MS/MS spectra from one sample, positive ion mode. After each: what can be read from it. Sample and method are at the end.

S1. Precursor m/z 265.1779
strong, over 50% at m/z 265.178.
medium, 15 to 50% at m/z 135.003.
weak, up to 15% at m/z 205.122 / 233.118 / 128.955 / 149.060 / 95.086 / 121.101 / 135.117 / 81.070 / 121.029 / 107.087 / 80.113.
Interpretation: Low-mass fragments fit 95.086 C7H11+, 81.070 C6H9+. No formula scored well. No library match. Elutes at 494 s.

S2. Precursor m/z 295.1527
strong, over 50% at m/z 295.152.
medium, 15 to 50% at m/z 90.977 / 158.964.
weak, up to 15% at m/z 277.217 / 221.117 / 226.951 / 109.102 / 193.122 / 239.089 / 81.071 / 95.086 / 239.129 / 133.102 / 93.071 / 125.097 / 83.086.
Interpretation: Low-mass fragments fit 133.102 C10H13+, 109.102 C8H13+, 95.086 C7H11+. No formula scored well. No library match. Elutes at 522 s.

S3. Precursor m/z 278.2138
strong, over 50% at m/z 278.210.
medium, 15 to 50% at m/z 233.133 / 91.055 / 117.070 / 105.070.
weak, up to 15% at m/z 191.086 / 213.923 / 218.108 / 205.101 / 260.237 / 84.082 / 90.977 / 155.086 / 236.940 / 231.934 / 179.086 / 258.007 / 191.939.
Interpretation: Low-mass fragments fit 105.070 C8H9+, 91.055 C7H7+. Commonly read as 91.055 (benzyl or tropylium), though other structures fit. No formula scored well. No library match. Elutes at 489 s.

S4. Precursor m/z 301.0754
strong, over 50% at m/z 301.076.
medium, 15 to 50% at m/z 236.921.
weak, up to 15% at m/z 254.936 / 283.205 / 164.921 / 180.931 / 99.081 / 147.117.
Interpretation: Best ion formula, uncertain: C14H13N4O2S+. A better scan would help confirm this. Elutes at 416 s.

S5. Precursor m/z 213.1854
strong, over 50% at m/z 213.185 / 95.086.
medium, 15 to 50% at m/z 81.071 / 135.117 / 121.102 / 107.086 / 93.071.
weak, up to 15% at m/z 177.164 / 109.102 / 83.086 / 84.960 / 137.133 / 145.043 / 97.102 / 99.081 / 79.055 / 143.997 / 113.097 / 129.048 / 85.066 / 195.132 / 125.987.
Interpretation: Ion C13H25O2+, likely [M+H]+ of C13H24O2; structure open. Confidence 0.89. Elutes at 475 s.
Annotated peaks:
  213.185 C13H25O2+ precursor
  177.164 C13H21+ (loss of 2 H2O)
  137.133 C10H17+ (loss of C3H8O2)
  135.117 C10H15+ (loss of C3H10O2)
  113.097 C7H13O+
  109.102 C8H13+
  107.086 C8H11+
  99.081 C6H11O+
  97.102 C7H13+
  95.086 C7H11+
  93.071 C7H9+
  85.066 C5H9O+
  83.086 C6H11+
  81.071 C6H9+
  79.055 C6H7+

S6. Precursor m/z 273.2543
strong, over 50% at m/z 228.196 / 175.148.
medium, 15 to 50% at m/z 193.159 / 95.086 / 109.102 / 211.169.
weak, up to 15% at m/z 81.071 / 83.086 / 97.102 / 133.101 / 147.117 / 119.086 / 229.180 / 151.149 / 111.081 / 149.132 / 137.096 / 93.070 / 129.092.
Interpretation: Precursor loses C2H7N to 228.196. Low-mass fragments fit 151.149 C11H19+, 97.102 C7H13+, 95.086 C7H11+, 83.086 C6H11+, 81.071 C6H9+. Ranked ion formulas (unconfirmed): C15H33N2O2+ (score 0.29, explains 63%). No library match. Elutes at 413 s.

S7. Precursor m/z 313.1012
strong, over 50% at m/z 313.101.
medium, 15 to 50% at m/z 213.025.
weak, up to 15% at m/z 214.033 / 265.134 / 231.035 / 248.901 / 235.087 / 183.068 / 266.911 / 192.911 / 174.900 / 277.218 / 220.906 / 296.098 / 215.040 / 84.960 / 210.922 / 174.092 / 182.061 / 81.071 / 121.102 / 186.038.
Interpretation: Ranked ion formulas (unconfirmed): C17H17N2O2S+ (score 0.85, explains 63%). If right, neutral C17H16N2O2S, [M+H]+. Assuming C17H17N2O2S+: main product ions: 265.134 C17H17N2O+, 235.087 C15H11N2O+, 214.033 C12H8NOS+, 186.038 C11H8NS+, 182.061 C12H8NO+, 174.092 C11H12NO+, 121.102 C9H13+, 81.071 C6H9+. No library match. Elutes at 472 s.

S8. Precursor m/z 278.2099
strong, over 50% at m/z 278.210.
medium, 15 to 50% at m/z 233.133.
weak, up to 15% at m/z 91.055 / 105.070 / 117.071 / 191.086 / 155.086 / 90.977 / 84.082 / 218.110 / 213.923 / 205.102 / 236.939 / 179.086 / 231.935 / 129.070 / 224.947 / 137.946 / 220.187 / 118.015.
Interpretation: Low-mass fragments fit 84.082 C5H10N+. Commonly read as 84.082 (lysine or pipecolate immonium), though other structures fit. No formula scored well. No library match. Elutes at 495 s.

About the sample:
Organism: Mus musculus
Instrument: Q Exactive
Preparation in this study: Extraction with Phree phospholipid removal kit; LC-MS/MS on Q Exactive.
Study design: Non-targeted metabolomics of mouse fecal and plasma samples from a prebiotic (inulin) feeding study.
Treatment: inulin prebiotic
Material: plasma
Extract: Phree phospholipid removal kit
Title: Plasma and Fecal Samples
